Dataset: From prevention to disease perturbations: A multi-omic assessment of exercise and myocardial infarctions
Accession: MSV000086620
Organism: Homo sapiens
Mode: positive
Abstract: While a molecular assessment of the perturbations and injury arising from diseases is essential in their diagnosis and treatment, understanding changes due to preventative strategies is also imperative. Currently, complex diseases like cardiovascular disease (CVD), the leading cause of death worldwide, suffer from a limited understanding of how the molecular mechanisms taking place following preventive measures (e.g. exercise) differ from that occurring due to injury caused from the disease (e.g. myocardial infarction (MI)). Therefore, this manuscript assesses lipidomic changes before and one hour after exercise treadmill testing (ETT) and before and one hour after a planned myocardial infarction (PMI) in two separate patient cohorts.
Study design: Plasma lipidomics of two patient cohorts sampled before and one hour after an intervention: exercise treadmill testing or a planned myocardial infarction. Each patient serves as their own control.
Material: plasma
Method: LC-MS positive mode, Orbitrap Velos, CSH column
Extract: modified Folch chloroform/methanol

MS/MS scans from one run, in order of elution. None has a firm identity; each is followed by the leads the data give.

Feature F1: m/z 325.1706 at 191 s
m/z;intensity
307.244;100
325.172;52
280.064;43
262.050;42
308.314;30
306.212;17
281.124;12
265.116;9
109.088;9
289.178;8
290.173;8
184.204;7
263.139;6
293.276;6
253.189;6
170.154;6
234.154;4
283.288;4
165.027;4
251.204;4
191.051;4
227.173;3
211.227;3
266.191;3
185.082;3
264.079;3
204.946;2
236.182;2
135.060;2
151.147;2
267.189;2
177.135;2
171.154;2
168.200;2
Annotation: Ion formula C20H22FN2O+; adduct and structure open. This scan alone may not settle the call. Much of the strong signal is not assigned to this ion.

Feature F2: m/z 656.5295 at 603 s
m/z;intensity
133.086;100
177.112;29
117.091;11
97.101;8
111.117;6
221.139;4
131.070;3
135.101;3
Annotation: Tentatively CCCCCCCCCCCCCCCCOCCOCCOCCOCCOCCOCCOCCOCCOCCO or a related isomer (C34H70O10, [M+NH4]+).
Possible structures for C34H70O10 [M+NH4]+ (probability): 0.63 CCCCCCCCCCCCCCCCOCCOCCOCCOCCOCCOCCOCCOCCOCCO; 0.37 none of these
Peaks: 117.091 C6H13O2+; 111.117 C8H15+; 97.101 C7H13+

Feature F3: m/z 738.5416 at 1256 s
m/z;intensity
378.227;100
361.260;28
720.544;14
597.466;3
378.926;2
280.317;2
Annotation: Best ion formula, uncertain: C42H77NO7P+.

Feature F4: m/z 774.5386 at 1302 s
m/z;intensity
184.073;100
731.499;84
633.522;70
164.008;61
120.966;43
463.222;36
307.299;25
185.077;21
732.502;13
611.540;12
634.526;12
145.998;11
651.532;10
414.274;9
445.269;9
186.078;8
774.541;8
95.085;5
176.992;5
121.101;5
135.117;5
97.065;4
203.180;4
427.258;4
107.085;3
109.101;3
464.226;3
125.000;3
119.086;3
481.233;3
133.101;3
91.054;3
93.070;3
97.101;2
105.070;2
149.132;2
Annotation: Best ion formula, uncertain: C43H78NNaO7P+. This scan alone may not settle the call.
Peaks: 774.541 C43H78NNaO7P+ precursor; 731.499 C41H73NaO7P+; 611.540 C41H71O3+; 463.222 C23H37NaO6P+; 445.269 C21H43NaO6P+; 427.258 C21H41NaO5P+; 414.274 C20H42NNaO4P+; 307.299 C21H39O+; 203.180 C15H23+; 176.992 C3H7NaO5P+; 164.008 C2H8NNaO4P+; 145.998 C2H6NNaO3P+; 135.117 C10H15+; 121.101 C9H13+; 97.065 C6H9O+; 95.085 C7H11+

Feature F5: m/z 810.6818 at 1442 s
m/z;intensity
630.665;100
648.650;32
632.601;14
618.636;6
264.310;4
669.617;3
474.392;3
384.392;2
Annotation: Ion formula C48H92NO8+; adduct and structure open. Class: Sphingolipids. This scan alone may not settle the call.

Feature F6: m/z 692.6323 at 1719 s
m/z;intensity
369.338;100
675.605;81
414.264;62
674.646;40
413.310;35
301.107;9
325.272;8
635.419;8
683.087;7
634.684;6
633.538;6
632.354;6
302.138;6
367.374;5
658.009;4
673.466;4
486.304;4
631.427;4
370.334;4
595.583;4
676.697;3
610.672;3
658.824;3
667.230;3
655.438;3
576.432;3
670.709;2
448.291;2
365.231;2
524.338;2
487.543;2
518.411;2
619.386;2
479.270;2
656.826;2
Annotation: Best ion formula, uncertain: C47H82NO2+.
Peaks: 675.605 C47H79O2+; 369.338 C26H43N+•
